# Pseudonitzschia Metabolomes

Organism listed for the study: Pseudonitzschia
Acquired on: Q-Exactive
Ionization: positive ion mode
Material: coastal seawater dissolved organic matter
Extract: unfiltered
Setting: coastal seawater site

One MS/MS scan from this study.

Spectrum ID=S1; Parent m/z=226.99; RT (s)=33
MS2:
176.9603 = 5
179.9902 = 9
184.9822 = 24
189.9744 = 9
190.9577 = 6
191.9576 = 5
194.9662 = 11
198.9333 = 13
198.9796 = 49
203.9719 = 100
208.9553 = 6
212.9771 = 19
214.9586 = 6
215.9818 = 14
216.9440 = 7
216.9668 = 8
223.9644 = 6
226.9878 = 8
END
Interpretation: Likely inorganic or metal-containing ion.
